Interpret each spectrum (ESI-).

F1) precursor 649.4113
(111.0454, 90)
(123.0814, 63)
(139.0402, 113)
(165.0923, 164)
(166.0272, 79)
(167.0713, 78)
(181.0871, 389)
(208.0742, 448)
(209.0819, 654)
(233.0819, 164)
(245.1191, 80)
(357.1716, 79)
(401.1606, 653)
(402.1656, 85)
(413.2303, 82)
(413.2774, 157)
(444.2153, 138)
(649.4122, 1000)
Fragments: 401.1606 C22H25O7-, 233.0819 C13H13O4-, 209.0819 C11H13O4-, 181.0871 C10H13O3-, 165.0923 C10H13O2-, 139.0402 C7H7O3-. Ion formula probably C40H57O7-. Confidence 0.58. Energy setting: 27.5.

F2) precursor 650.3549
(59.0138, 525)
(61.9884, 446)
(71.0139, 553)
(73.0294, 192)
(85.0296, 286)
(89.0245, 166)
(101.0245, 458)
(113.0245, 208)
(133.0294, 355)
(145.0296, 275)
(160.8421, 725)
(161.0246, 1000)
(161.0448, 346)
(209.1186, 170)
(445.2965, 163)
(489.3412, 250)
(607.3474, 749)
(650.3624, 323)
Fragments: 607.3474 C33H51O10-, 161.0246 C9H5O3-, 133.0294 C8H5O2-, 101.0245 C4H5O3-, 71.0139 C3H3O2-, 59.0138 C2H3O2-. Ion formula probably C34H52NO11-. Confidence 0.69. Energy setting: 27.5.

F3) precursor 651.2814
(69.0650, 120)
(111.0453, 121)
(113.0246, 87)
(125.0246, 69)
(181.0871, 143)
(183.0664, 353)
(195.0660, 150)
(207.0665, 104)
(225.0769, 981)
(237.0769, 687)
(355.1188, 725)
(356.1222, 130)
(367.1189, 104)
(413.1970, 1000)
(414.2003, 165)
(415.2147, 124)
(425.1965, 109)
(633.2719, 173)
Ion formula probably C36H43O11-. Confidence 0.73. Energy setting: 27.5.

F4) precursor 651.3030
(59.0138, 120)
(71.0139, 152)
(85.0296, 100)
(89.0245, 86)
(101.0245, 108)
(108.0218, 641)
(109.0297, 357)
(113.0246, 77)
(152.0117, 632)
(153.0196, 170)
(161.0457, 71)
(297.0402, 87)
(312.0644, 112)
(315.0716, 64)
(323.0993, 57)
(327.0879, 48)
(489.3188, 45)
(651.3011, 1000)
Formula candidates: C33H47O13- (97% of fragment height). If right, neutral C33H48O13, [M-H]-. Under C33H47O13-: fragments: 153.0196 C7H5O4-, 109.0297 C6H5O2-, 71.0139 C3H3O2-, 59.0138 C2H3O2-. Energy setting: 27.5.

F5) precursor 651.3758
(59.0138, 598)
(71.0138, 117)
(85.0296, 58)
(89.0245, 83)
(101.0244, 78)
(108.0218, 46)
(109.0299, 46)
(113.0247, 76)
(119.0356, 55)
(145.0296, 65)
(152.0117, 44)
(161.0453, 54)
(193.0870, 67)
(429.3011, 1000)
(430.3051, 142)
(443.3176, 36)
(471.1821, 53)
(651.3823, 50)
Formula candidates: C35H55O11- (87% of fragment height); C36H51N4O7- (93% of fragment height). Under C35H55O11-: assigned ions: 429.3011 C27H41O4-, 59.0138 C2H3O2-. Energy setting: 27.5.

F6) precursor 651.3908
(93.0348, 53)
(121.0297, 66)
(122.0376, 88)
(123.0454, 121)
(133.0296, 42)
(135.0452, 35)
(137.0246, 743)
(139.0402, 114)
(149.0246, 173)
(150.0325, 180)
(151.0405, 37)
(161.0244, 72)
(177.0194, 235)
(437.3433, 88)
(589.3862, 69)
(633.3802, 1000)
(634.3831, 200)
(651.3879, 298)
Ion formula probably C39H55O8-. Confidence 0.81. Energy setting: 27.5.

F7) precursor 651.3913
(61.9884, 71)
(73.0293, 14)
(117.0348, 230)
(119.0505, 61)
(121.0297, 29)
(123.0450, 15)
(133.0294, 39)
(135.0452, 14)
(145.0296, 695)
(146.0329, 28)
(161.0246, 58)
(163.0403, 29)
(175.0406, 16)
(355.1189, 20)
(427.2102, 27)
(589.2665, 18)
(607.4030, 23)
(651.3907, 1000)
Ion formula probably C39H55O8-. Confidence 0.76. Energy setting: 27.5.

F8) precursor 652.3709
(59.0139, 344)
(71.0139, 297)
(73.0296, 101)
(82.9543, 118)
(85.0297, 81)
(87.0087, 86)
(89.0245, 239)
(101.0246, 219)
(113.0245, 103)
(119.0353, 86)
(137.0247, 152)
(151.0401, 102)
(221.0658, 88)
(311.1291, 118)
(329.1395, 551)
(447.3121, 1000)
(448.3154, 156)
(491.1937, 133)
Ion formula probably C34H54NO11-. Confidence 0.77. Energy setting: 27.5.

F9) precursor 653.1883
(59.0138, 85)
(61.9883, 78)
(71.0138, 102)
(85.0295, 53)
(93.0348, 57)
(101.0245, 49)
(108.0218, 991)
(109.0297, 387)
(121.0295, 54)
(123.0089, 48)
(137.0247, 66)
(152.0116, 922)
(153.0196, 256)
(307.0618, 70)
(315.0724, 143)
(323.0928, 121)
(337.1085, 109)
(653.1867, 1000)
Ion formula probably C33H33O14-. Confidence 0.60. Energy setting: 27.5.

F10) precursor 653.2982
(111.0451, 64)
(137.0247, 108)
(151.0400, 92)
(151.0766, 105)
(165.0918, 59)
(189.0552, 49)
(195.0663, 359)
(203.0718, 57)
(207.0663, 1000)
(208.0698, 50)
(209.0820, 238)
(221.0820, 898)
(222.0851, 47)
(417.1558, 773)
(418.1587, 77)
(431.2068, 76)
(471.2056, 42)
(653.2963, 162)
Ion C36H45O11-, likely [M-H]- of C36H46O11; structure open. Confidence 0.81. Energy setting: 27.5.

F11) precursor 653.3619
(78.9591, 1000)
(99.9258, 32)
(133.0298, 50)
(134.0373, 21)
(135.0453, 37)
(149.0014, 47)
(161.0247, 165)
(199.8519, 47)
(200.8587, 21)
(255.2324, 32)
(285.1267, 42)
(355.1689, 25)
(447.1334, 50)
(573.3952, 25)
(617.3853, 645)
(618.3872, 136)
Ion C39H54ClO6-, likely [M+Cl]- of C39H54O6; structure open. Class: Prenol lipids. Confidence 0.75. Energy setting: 27.5.
Candidates for C39H54O6 [M+Cl]-, with the chance of each: 3beta-O-cis-caffeoylbetulinic acid, C=C(C)C1CCC2(C(=O)O)CCC3(C)C(CCC4C5(C)CCC(OC(=O)C=Cc6ccc(O)c(O)c6)C(C)(C)C5CCC43C)C12: 12%; 3-O-Caffeoyloleanolic acid, CC1(C)CCC2(C(=O)O)CCC3(C)C(=CCC4C5(C)CCC(OC(=O)C=Cc6ccc(O)c(O)c6)C(C)(C)C5CCC43C)C2C1: 10%; not listed: 78%

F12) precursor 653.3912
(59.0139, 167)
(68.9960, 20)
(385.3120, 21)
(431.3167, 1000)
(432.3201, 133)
Main product ions: 431.3167 C27H43O4-, 59.0139 C2H3O2-. Ion C35H57O11-, likely [M+CH3COO]- of C33H54O9; structure open. Confidence 0.79. Energy setting: 27.5.

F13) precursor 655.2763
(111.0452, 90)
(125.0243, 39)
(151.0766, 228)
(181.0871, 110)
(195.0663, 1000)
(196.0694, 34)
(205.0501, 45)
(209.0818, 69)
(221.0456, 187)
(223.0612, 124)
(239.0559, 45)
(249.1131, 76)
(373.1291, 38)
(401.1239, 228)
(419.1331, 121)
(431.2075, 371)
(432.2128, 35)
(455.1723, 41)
Ion formula probably C35H43O12-. Confidence 0.86. Energy setting: 27.5.

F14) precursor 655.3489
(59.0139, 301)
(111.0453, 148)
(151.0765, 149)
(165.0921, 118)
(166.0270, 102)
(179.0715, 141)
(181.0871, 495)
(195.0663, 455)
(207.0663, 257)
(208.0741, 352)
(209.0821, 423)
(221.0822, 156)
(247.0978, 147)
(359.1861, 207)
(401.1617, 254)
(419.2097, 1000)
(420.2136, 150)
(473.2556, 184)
Ion C37H51O10-, likely [M-H]- of C37H52O10; structure open. Confidence 0.98. Energy setting: 27.5.

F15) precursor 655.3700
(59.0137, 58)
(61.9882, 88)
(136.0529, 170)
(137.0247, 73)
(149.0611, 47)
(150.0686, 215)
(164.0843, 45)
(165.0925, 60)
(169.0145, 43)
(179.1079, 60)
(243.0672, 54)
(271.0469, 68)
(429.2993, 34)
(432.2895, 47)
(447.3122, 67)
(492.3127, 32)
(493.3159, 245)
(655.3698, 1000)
Ion formula probably C34H55O12-. Confidence 0.60. Energy setting: 27.5.

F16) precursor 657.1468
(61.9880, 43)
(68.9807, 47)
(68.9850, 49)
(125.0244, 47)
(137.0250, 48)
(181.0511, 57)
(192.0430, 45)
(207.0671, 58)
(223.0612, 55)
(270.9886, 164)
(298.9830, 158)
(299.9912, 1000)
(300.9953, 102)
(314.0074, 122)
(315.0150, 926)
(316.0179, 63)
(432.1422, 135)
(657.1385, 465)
Ion formula probably C31H29O16-. Confidence 0.82. Energy setting: 27.5.

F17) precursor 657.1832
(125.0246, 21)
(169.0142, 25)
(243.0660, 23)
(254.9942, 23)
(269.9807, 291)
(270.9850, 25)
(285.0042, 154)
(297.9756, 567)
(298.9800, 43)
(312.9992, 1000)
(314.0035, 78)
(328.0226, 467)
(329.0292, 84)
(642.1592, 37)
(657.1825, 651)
Ion C32H33O15-, likely [M-H]- of C32H34O15; structure open. Confidence 0.77. Energy setting: 27.5.

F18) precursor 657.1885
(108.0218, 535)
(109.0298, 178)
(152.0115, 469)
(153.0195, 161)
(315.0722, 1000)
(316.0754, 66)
Formula candidates: C25H37O20- (100% of fragment height); C36H34O10P- (100% of fragment height). By mass alone: 109.0298 C6H5O2-. Energy setting: 27.5.

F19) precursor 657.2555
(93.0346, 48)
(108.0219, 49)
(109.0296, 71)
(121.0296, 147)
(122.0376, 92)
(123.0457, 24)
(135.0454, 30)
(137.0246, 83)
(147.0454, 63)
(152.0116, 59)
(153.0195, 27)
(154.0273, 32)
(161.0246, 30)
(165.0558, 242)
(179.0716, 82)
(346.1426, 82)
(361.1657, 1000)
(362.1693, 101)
Tentatively COc1ccc(C(=O)OCC2OC(Oc3ccc(CC(CO)C(CO)Cc4ccc(O)c(OC)c4)cc3OC)C(O)C(O)C2O)cc1 or a related isomer (C34H42O13, [M-H]-). Confidence 0.51. Energy setting: 27.5.
Candidates for C34H42O13 [M-H]-, with the chance of each: COc1ccc(C(=O)OCC2OC(Oc3ccc(CC(CO)C(CO)Cc4ccc(O)c(OC)c4)cc3OC)C(O)C(O)C2O)cc1: 31%; not listed: 69%

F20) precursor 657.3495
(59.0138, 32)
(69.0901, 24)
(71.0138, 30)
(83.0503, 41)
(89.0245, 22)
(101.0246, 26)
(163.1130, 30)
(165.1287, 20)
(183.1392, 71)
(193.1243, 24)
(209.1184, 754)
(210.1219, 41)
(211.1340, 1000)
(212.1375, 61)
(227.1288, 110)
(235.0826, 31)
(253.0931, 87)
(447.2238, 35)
Fragments: 253.0931 C9H17O8-, 227.1288 C12H19O4-, 211.1340 C12H19O3-, 209.1184 C12H17O3-, 183.1392 C11H19O2-, 83.0503 C5H7O-. Ion C33H53O13-, likely [M-H]- of C33H54O13; structure open. Confidence 0.73. Energy setting: 27.5.

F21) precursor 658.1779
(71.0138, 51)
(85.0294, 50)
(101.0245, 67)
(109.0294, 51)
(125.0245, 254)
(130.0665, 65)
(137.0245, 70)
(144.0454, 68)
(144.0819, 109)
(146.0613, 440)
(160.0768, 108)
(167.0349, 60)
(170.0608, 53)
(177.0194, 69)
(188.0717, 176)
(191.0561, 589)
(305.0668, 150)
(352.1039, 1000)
Formula candidates: C31H32NO15- (100% of fragment height). If right, neutral C31H33NO15, [M-H]-. By mass alone: 144.0819 C10H10N-, 130.0665 C9H8N-, 125.0245 C6H5O3-, 101.0245 C4H5O3-, 71.0138 C3H3O2-. Energy setting: 27.5.

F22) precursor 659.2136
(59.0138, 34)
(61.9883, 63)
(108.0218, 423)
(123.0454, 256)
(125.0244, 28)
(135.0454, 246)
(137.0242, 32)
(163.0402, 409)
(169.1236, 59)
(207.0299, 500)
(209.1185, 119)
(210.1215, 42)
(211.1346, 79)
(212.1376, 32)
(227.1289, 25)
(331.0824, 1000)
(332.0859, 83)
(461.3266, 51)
Formula candidates: C36H35O12- (88% of fragment height). If right, neutral C36H36O12, [M-H]-. By mass alone: 169.1236 C10H17O2-, 123.0454 C7H7O2-. Energy setting: 27.5.

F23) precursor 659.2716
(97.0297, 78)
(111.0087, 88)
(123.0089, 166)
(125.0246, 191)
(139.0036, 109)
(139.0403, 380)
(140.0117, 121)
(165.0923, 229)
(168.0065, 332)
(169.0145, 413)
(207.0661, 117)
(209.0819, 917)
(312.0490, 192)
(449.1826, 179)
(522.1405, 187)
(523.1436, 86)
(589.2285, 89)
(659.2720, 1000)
Ion formula probably C34H43O13-. Confidence 0.76. Energy setting: 27.5.

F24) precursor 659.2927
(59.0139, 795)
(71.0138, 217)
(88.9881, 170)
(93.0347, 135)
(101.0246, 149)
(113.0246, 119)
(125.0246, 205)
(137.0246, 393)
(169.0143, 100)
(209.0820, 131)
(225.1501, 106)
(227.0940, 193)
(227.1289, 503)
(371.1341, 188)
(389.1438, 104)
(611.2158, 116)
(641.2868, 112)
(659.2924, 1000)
Ion formula probably C31H47O15-. Confidence 0.82. Energy setting: 27.5.

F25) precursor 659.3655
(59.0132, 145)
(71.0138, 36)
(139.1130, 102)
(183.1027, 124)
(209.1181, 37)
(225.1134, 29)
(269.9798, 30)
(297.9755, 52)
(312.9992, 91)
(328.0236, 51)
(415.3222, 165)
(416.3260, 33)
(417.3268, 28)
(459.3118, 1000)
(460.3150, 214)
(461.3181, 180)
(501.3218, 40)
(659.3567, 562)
Formula candidates: C34H51N4O9- (93% of fragment height). By mass alone: 139.1130 C9H15O-. Energy setting: 27.5.

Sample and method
Species named by the depositors: Callistemon rigidus
Acquired on: Q Exactive
Project: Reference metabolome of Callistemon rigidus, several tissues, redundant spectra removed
